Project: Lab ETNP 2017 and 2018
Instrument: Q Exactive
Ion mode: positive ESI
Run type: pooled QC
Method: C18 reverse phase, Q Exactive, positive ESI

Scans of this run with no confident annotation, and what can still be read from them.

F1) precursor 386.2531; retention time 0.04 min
top [above 60% of base peak]: 207.101 [C12H15O3+] | high [25-60%]: 87.044 [C4H7O2+] / 121.065 [C8H9O+] / 177.127 [C12H17O+] | mid [5-25%]: 163.075 [C10H11O2+] / 263.164 / 313.164 [C16H25O6+] | low [below 5%]: 89.060 / 133.086 [C6H13O3+] / 173.133 / 315.302
Assignment: [M+NH4]+ of C20H32O6; a weak lead is Cc1cc(CCC(=O)OCCOCCOCCO)cc(C(C)(C)C)c1O or something close to it. Likely class: Benzene and substituted derivatives. (p = 0.53).
Candidates for C20H32O6 [M+NH4]+, with the chance of each: Cc1cc(CCC(=O)OCCOCCOCCO)cc(C(C)(C)C)c1O: 0.47 | other: 0.53

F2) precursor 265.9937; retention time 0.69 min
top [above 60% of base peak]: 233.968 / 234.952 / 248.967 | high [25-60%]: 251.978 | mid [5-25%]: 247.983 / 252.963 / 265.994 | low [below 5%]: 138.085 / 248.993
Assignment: Likely inorganic or metal-containing ion. (p = 0.65)

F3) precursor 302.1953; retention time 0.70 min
top [above 60% of base peak]: 102.091 [C5H12NO+] / 302.196 [C15H28NO5+ (precursor)] | high [25-60%]: 123.117 [C9H15+] | mid [5-25%]: 81.070 [C6H9+] / 123.080 / 284.929 | low [below 5%]: 84.081 / 95.085 / 97.065 / 113.060 / 128.107 / 169.086 / 209.117 / 278.935
Assignment: [M+H]+ of C15H27NO5; a weak lead is CC1(C)CC(OC(=O)CCC(=O)O)CC(C)(C)N1CCO or something close to it. (p = 0.52).
Candidates for C15H27NO5 [M+H]+, with the chance of each: CC1(C)CC(OC(=O)CCC(=O)O)CC(C)(C)N1CCO: 0.37 | CC1(C)CC(O)CC(C)(C)N1CCOC(=O)CCC(=O)O: 0.05 | CCON1C(C)(C)CC(OC(=O)CCC(=O)O)CC1(C)C: 0.04 | CC(O)N1C(C)(C)CC(OC(=O)CCC(=O)O)CC1(C)C: 0.03 | other: 0.51

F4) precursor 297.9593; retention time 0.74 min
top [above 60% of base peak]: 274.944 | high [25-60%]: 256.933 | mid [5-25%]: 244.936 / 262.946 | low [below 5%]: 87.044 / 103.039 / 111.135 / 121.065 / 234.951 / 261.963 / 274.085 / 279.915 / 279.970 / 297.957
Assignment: Likely inorganic or metal-containing ion. (p = 0.80)

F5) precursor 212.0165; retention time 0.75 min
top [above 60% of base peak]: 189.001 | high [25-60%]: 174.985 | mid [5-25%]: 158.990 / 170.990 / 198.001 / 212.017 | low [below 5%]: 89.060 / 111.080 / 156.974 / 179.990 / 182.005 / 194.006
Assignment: Likely calcium adduct ion: CaC6H10N3OS+. (p = 0.66)

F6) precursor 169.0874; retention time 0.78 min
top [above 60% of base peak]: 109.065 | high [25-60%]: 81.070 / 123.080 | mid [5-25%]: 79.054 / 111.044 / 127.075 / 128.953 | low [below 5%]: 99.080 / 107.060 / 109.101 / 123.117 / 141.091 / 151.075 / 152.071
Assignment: By mass alone: 127.075 C7H11O2+, 111.044 C6H7O2+, 109.065 C7H9O+, 81.070 C6H9+, 79.054 C6H7+.

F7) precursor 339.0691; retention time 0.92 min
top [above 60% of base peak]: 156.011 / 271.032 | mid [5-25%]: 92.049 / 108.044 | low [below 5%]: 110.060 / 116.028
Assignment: By mass alone: 108.044 C6H6NO+, 92.049 C6H6N+.

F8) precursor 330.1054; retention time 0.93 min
top [above 60% of base peak]: 156.011 [C6H6NO2S+] / 271.032 [C9H11N4O2S2+] | mid [5-25%]: 92.049 [C6H6N+] / 108.044 [C6H6NO+] / 116.028 [C3H6N3S+] / 311.945 | low [below 5%]: 110.060 / 177.974 / 293.934 / 294.918
Assignment: Ion formula probably C12H20N5O2S2+. (p = 0.75).
Candidates for C12H16N4O2S2 [M+NH4]+, with the chance of each: glybuthiazol, CC(C)(C)c1nnc(NS(=O)(=O)c2ccc(N)cc2)s1: 0.49 | other: 0.51

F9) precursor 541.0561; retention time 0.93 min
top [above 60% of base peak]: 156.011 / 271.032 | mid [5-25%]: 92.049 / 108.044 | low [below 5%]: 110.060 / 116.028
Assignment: The ion at 271.032 would be the monomer if this is a proton-bound dimer. By mass alone: 108.044 C6H6NO+, 92.049 C6H6N+.

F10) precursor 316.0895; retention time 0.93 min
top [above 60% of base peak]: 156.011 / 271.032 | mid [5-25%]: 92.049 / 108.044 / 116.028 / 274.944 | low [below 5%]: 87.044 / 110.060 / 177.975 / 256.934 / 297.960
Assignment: Precursor loses C2H7N to 271.032. By mass alone: 108.044 C6H6NO+, 92.049 C6H6N+.

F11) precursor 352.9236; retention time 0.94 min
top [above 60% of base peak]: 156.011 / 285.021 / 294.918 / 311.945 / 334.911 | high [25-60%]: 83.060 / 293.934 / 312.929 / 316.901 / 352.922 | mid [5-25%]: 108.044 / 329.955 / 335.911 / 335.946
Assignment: Likely inorganic or metal-containing ion. (p = 0.80)

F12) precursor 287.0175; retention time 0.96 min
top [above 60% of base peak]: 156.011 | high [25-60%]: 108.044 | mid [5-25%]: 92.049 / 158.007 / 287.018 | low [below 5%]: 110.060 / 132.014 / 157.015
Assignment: By mass alone: 108.044 C6H6NO+.

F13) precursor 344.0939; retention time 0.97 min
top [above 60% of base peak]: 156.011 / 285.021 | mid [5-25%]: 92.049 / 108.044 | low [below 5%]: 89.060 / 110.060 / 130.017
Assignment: Precursor loses C3H9N to 285.021. By mass alone: 108.044 C6H6NO+, 92.049 C6H6N+. Candidate ion formulas, none certain: C10H22N3O6S2+ 0.18; C18H18NO4S+ 0.08.

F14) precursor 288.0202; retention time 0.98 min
top [above 60% of base peak]: 156.011 [C6H6NO2S+] / 157.015 | high [25-60%]: 108.044 [C6H6NO+] / 109.048 / 288.021 [C10H11ClN3O3S+ (precursor)] | mid [5-25%]: 92.049 [C6H6N+] / 93.053 / 158.007 / 159.010 [C6H7O3S+] | low [below 5%]: 110.060 / 111.064 / 132.014 / 133.017 / 237.909
Assignment: [M+H]+ of C10H10ClN3O3S; a weak lead is Cc1onc(NS(=O)(=O)c2ccc(N)cc2)c1Cl or something close to it. (p = 0.52).
Candidates for C10H10ClN3O3S [M+H]+, with the chance of each: Cc1onc(NS(=O)(=O)c2ccc(N)cc2)c1Cl: 0.42 | other: 0.58

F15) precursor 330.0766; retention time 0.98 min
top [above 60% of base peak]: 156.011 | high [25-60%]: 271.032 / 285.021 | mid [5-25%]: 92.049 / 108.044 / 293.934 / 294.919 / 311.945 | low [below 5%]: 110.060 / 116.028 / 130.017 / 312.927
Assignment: By mass alone: 108.044 C6H6NO+, 92.049 C6H6N+.
